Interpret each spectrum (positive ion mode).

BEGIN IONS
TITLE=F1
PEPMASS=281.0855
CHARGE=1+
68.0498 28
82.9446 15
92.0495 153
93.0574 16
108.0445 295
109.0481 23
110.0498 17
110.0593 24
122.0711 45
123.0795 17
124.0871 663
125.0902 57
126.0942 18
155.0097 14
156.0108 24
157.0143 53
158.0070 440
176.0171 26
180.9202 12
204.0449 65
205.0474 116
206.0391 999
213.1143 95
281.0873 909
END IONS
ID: No confident match or formula. tR 2.3 min.

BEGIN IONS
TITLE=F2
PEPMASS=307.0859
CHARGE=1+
65.0389 54 C5H5+
93.0338 45 C6H5O+
102.0867 16
108.0447 25 C6H6NO+
120.0444 70 C7H6NO+
122.0709 31 C6H8N3+
123.0790 88 C6H9N3+•
124.0871 312 C6H10N3+
136.0396 86 C7H6NO2+
138.0555 17 C7H8NO2+
148.0507 109 C7H6N3O+
154.0748 16
180.9094 19
184.0062 208 C7H6NO3S+
186.0348 16
204.0439 383 C6H10N3O3S+
241.1084 122 C13H13N4O+ loss of H2O2S
290.2213 21
307.0862 999 C13H15N4O3S+ (precursor)
END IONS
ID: Likely Cc1cc(C)nc(NS(=O)(=O)c2ccc(NC=O)cc2)n1 (C13H14N4O3S, [M+H]+). Class: Benzene and substituted derivatives. (p = 0.73). tR 2.3 min.
Possible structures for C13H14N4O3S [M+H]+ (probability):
Cc1cc(C)nc(NS(=O)(=O)c2ccc(NC=O)cc2)n1 (0.73)
not listed (0.27)

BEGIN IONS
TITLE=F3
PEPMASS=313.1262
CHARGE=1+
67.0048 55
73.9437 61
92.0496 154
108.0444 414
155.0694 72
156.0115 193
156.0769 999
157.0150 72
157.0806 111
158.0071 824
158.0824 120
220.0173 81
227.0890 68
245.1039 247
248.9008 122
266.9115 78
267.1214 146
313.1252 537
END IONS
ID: Losses from the precursor: CH2O2 to 267.1214. tR 3.3 min.

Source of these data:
Mass spectrometer: Q Exactive
Preparation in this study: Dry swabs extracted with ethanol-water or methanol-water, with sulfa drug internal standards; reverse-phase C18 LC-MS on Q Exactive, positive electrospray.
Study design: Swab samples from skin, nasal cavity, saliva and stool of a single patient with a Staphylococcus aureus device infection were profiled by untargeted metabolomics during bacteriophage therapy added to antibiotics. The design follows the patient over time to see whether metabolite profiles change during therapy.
This injection: run type: standard
Dataset: Bacteriophage
Keywords: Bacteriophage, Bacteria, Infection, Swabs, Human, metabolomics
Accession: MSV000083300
